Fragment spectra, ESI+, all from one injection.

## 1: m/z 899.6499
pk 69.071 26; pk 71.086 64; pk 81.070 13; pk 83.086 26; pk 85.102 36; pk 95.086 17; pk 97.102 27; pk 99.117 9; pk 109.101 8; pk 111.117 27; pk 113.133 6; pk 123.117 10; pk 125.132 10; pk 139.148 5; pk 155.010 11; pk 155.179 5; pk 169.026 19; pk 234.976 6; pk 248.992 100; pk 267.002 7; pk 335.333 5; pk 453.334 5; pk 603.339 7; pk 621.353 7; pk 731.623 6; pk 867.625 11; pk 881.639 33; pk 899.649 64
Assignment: Losses from the precursor: CH4O to 867.625. Small ions: 111.117 C8H15+, 85.102 C6H13+, 71.086 C5H11+. Eluted at 20.8 min.

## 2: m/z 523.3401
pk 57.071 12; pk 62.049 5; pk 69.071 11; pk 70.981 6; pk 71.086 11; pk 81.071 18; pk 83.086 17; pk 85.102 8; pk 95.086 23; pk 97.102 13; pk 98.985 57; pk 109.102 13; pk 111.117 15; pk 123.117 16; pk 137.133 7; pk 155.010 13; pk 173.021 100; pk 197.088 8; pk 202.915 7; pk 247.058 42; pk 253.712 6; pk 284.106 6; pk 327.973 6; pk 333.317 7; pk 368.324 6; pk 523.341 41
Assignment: Fragment formulas: 173.021 C3H10O6P+, 98.985 H4O4P+. Likely formula C26H51O8P ([M+H]+, ion C26H52O8P+). Class: Glycerophospholipids. (p = 0.80). Eluted at 21.0 min.

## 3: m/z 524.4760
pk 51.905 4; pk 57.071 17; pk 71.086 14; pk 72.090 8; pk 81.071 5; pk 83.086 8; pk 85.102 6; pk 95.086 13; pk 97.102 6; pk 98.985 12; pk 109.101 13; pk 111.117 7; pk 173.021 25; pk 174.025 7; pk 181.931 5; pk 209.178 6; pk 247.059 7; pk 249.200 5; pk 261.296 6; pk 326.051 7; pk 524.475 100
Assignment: Ion formula C33H63O4+; adduct and structure open. What was isolated is the M+1 isotope of that ion. Eluted at 21.1 min.

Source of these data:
Species: Natronolimnobius baerhuensis
Mass spectrometer: Q Exactive
Sample: material: archaeal cells, intact polar lipids; strain: JCM 12253
Study: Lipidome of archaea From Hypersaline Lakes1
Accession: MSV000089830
